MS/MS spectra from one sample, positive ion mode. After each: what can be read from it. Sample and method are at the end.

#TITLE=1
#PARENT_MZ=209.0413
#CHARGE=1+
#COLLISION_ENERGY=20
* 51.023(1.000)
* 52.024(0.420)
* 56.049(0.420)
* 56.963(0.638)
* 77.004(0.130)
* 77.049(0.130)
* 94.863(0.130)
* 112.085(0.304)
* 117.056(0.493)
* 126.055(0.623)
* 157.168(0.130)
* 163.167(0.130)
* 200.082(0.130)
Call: Best ion formula, uncertain: C8H10NaO5+. Another ion of the same compound would help confirm this. Much of the strong signal is not assigned to this ion. RT 281 s.

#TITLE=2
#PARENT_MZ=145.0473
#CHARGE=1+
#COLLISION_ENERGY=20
* 41.038(0.789) = C3H5+
* 42.033(0.875)
* 43.019(1.000) = C2H3O+
* 44.979(0.404)
* 51.022(0.404) = C4H3+ loss of C2H6O4
* 53.037(0.500) = C4H5+ loss of C2H4O4
* 55.017(0.490) = C3H3O+ loss of C3H6O3
* 56.965(0.414)
* 57.033(0.769) = C3H5O+ loss of C3H4O3
* 58.994(0.173)
* 67.041(0.375)
* 69.070(0.298)
* 70.072(0.471)
* 71.914(0.087)
* 74.949(0.192)
* 82.032(0.346)
* 85.028(0.961) = C4H5O2+ loss of C2H4O2
* 135.056(0.365)
Call: Best ion formula, uncertain: C6H9O4+. This scan alone may not settle the call. RT 282 s.

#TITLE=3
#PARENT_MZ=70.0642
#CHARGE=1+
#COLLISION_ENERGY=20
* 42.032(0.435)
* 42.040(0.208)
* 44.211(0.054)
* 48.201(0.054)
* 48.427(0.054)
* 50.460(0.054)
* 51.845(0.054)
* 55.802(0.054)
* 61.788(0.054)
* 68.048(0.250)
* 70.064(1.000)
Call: Best ion formula, uncertain: C4H8N+. This scan alone may not settle the call. RT 282 s.

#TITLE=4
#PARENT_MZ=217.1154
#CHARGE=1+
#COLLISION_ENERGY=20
* 43.017(0.179) = C2H3O+
* 43.054(0.021)
* 55.053(0.046) = C4H7+
* 70.064(1.000) = C4H8N+
* 71.067(0.025)
* 112.075(0.105) = C6H10NO+
* 157.094(0.021)
* 175.106(0.051) = C7H15N2O3+ loss of C2H2O
Call: Likely 2,5-Bis(acetylamino)pentanoic acid, CC(=O)NCCCC(NC(C)=O)C(=O)O (C9H16N2O4, [M+H]+). Likely class: Carboxylic acids and derivatives. RT 282 s.
Candidates for C9H16N2O4 [M+H]+, with the chance of each: 2,5-Bis(acetylamino)pentanoic acid, CC(=O)NCCCC(NC(C)=O)C(=O)O: 0.82; something else: 0.18

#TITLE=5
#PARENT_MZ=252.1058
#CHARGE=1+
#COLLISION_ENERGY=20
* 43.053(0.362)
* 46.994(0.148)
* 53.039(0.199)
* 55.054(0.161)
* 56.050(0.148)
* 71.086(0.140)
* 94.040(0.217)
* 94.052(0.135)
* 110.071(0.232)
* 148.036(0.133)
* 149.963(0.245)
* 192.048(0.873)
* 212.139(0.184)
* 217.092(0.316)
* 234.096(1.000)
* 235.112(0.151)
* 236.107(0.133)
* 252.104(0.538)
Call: Precursor loses H2O to 234.096. Fragments with one fitting formula: 71.086 C5H11+, 56.050 C3H6N+, 55.054 C4H7+, 43.053 C3H7+. RT 282 s.

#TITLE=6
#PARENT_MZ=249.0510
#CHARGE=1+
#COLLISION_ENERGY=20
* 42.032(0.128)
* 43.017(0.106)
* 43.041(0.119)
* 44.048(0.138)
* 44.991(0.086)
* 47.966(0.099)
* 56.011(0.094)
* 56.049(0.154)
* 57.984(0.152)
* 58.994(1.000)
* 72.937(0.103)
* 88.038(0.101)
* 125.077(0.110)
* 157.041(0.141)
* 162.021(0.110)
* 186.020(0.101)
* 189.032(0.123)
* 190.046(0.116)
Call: Candidate ion formulas, none certain: C8H13N2O5S+ (77% of fragment height). Precursor loses C2H4O2 to 189.032. Fragments with one fitting formula: 88.038 C3H6NO2+, 56.049 C3H6N+, 56.011 C2H2NO+, 44.048 C2H6N+, 43.017 C2H3O+, 42.032 C2H4N+. RT 283 s.

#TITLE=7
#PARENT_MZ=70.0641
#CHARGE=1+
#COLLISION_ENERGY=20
* 41.023(0.012)
* 41.037(0.060) = C3H5+ loss of CH3N
* 43.041(0.057)
* 43.054(0.154) = C3H7+ loss of HCN
* 44.721(0.012)
* 46.001(0.012)
* 47.932(0.012)
* 49.165(0.012)
* 53.038(0.074) = C4H5+ loss of NH3
* 57.039(0.012)
* 57.773(0.012)
* 58.041(0.012)
* 58.652(0.012)
* 64.466(0.012)
* 65.468(0.012)
* 68.048(0.188)
* 70.065(1.000) = C4H8N+ precursor
Call: The ion is C4H8N+. May be an in-source fragment. RT 283 s.

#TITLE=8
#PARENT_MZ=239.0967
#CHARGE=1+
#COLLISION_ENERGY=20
* 43.017(0.927) = C2H3O+
* 44.999(0.166)
* 45.033(1.000) = C2H5O+
* 57.033(0.162) = C3H5O+
* 70.065(0.319) = C4H8N+
* 71.011(0.333)
* 74.989(0.197)
* 83.062(0.166)
* 105.051(0.151)
* 108.043(0.160)
* 119.015(0.233)
* 132.011(0.475)
* 151.082(0.308) = C6H12N2NaO+ loss of C3H4O3
* 152.086(0.153)
* 197.085(0.271)
* 220.093(0.166)
* 223.104(0.151)
* 239.098(0.594) = C9H16N2NaO4+ precursor
Call: Likely 2,5-Bis(acetylamino)pentanoic acid, CC(=O)NCCCC(NC(C)=O)C(=O)O (C9H16N2O4, [M+Na]+). Likely class: Carboxylic acids and derivatives. Another ion of the same compound would help confirm this. RT 283 s.

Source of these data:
Organism: Homo sapiens
Instrument: Bruker TIMS tof MS
This injection: material: urine; extract: untreated raw urine; chromatography: Reversed phase; Bruker Intensity Solo 1.8 C18-2 (2.1 × 100 mm 1.8 μm 90 Å); sample source: Urine; factor: Metabolite peak Area
Dataset: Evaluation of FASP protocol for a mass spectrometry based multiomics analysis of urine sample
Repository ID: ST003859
